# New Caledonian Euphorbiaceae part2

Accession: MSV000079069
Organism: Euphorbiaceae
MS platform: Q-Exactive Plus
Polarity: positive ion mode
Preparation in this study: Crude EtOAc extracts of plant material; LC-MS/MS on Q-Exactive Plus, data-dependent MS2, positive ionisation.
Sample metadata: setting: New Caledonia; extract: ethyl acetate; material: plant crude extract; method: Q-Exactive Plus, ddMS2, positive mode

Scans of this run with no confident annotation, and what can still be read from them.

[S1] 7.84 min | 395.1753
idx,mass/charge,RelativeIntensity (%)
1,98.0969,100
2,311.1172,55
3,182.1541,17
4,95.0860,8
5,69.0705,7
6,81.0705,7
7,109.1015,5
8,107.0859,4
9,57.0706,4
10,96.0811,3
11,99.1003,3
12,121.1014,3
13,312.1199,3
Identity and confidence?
Small ions: 109.1015 C8H13+, 98.0969 C6H12N+, 95.0860 C7H11+, 81.0705 C6H9+, 69.0705 C5H9+.

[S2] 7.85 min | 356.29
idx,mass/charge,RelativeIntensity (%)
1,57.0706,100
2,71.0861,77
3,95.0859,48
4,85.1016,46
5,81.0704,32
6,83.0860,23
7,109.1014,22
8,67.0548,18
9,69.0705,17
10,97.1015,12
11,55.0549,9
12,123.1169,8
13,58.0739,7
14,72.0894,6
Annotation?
Small ions: 123.1169 C9H15+, 109.1014 C8H13+, 97.1015 C7H13+, 95.0859 C7H11+, 85.1016 C6H13+, 83.0860 C6H11+, 81.0704 C6H9+, 71.0861 C5H11+, 69.0705 C5H9+, 67.0548 C5H7+, 57.0706 C4H9+, 55.0549 C4H7+.

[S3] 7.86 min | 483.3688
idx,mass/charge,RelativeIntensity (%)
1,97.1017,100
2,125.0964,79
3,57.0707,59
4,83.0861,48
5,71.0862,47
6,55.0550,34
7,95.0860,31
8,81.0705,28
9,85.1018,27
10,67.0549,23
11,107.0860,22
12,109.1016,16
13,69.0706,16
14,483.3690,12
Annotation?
Small ions: 125.0964 C8H13O+, 109.1016 C8H13+, 107.0860 C8H11+, 97.1017 C7H13+, 95.0860 C7H11+, 85.1018 C6H13+, 83.0861 C6H11+, 81.0705 C6H9+, 71.0862 C5H11+, 69.0706 C5H9+, 67.0549 C5H7+.

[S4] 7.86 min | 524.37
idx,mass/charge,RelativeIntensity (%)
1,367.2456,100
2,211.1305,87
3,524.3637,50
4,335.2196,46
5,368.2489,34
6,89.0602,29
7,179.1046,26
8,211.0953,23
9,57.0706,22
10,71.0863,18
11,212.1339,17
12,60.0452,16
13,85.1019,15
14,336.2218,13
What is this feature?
Small ions: 89.0602 C4H9O2+, 85.1019 C6H13+. Commonly read as 89.0602 (polyethylene glycol unit), though other structures fit.

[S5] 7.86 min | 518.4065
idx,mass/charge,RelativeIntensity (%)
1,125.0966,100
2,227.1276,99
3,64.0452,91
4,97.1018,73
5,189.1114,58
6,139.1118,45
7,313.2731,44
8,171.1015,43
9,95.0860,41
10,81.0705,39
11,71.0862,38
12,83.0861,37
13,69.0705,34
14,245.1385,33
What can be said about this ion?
Small ions: 139.1118 C9H15O+, 125.0966 C8H13O+, 97.1018 C7H13+, 95.0860 C7H11+, 83.0861 C6H11+, 81.0705 C6H9+, 71.0862 C5H11+, 69.0705 C5H9+.

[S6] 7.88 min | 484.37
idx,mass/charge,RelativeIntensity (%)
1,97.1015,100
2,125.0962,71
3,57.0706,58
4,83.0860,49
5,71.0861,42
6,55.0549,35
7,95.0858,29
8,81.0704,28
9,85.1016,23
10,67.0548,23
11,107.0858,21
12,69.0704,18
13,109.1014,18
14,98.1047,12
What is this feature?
Small ions: 125.0962 C8H13O+, 109.1014 C8H13+, 107.0858 C8H11+, 97.1015 C7H13+, 95.0858 C7H11+, 85.1016 C6H13+, 83.0860 C6H11+, 81.0704 C6H9+, 71.0861 C5H11+, 69.0704 C5H9+, 67.0548 C5H7+, 57.0706 C4H9+, 55.0549 C4H7+.

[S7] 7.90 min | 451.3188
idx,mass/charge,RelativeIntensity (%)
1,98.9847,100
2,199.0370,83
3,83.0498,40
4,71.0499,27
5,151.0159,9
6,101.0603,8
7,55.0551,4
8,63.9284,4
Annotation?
Small ions: 101.0603 C5H9O2+, 83.0498 C5H7O+.

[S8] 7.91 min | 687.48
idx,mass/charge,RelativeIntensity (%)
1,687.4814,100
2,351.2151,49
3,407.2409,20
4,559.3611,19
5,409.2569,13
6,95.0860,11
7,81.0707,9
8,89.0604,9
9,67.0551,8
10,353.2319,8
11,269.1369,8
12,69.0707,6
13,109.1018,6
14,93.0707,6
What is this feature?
Small ions: 109.1018 C8H13+, 95.0860 C7H11+, 89.0604 C4H9O2+. Commonly read as 89.0604 (polyethylene glycol unit), though other structures fit.
